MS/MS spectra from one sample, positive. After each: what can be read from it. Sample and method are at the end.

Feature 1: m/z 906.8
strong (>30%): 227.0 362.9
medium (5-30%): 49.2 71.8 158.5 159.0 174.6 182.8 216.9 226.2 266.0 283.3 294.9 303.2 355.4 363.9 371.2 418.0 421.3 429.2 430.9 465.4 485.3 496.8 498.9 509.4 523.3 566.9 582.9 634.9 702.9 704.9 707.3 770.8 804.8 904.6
Tentative composition C57H112NO6+. A better scan would help confirm this. Retention 20.1 min.

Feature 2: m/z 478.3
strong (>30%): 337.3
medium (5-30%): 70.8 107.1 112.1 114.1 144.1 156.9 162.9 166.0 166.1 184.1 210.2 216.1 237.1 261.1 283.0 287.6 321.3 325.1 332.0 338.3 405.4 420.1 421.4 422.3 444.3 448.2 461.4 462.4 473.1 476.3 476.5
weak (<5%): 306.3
Tentative composition C23H45NO7P+. A better scan would help confirm this. Retention 13.9 min.

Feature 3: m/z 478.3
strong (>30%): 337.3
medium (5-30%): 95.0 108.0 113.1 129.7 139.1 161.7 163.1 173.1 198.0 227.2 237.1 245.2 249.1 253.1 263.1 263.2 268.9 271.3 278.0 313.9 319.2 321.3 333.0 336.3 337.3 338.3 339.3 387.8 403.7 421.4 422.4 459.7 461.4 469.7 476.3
Tentative composition C23H45NO7P+. A better scan would help confirm this. Retention 14.0 min.

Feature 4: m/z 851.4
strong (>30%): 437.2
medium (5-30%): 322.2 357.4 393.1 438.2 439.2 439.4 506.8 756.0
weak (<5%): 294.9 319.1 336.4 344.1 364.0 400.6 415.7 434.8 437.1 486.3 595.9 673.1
Tentative composition C48H60NaO12+. A better scan would help confirm this. Retention 13.5 min.

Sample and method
Organism or sample type: Peltigera hymenina (lichen)
Instrument: maXis
Study design: Surface scrapes from 110 spots of a single Peltigera lichen piece were extracted and analysed by LC-MS/MS to map small molecules and assign them to the microbial producers. The runs are spatial samples of one specimen, with no treatment groups.
Run details: extract: 50:50 acetonitrile/water; method: UHPLC C18, Maxis Q-TOF, positive ESI; material: lichen surface scrape
Project: Peltigera sp Lichen Average Surface Scrape
MassIVE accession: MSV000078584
